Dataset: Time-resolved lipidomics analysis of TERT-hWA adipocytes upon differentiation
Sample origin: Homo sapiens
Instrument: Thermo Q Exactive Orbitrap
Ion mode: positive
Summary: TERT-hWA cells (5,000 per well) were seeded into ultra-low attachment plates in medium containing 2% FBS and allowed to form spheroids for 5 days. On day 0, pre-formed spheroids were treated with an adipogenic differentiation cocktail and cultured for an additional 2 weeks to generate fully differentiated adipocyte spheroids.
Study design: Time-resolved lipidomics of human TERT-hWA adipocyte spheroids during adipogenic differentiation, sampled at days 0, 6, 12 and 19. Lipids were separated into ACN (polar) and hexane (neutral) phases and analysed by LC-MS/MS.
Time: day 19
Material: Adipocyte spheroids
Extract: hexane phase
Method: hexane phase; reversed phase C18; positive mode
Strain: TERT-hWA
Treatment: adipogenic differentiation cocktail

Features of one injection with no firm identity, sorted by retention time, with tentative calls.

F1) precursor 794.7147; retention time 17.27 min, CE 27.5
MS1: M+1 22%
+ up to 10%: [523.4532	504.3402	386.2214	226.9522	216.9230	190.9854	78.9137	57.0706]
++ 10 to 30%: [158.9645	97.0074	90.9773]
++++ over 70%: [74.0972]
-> By mass alone: 74.0972 C4H12N+, 57.0706 C4H9+.

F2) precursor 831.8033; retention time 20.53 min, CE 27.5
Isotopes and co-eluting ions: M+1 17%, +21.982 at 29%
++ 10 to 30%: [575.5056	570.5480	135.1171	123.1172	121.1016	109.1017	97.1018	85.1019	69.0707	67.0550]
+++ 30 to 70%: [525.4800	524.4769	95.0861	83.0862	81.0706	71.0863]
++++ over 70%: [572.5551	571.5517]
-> By mass alone: 135.1171 C10H15+, 123.1172 C9H15+, 121.1016 C9H13+, 109.1017 C8H13+, 97.1018 C7H13+, 95.0861 C7H11+, 85.1019 C6H13+, 83.0862 C6H11+, 81.0706 C6H9+, 71.0863 C5H11+, 69.0707 C5H9+, 67.0550 C5H7+.

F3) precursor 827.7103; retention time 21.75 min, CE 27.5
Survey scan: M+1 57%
++ 10 to 30%: [571.4703 [C35H64NaO4+]	551.5044	549.4883	239.2372 [C16H31O+]	123.1171 [C9H15+]	109.1016 [C8H13+]	97.1017 [C7H13+]	96.0893	85.1018 [C6H13+]	83.0862 [C6H11+]	81.0705 [C6H9+]	69.0706 [C5H9+]]
+++ 30 to 70%: [552.5076	95.0861 [C7H11+]	71.0863 [C5H11+]]
++++ over 70%: [827.7103 [precursor]	554.5140	553.5108]
-> Ion formula C51H96NaO6+; adduct and structure open.

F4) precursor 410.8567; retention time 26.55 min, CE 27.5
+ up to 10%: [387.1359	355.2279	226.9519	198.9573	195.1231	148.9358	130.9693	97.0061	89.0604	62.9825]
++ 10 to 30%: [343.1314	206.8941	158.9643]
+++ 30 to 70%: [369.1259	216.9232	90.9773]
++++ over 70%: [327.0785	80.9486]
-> Reads as salt cluster ion (C4H4O8Cl2Na7+).

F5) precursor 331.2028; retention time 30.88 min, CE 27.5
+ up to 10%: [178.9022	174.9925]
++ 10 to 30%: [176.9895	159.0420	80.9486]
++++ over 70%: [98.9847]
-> Formula candidates: C17H32O4P+ (41% of fragment height). The spectrum may be mixed.

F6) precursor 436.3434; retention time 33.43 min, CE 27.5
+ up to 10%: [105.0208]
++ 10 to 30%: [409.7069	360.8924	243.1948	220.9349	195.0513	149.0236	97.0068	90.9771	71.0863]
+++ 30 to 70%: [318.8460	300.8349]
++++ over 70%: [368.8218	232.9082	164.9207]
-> Ion formula probably C26H46NO4+. This spectrum alone may not be enough to confirm it. Some main peaks are unassigned, so the spectrum may be mixed. The spectrum may be mixed.
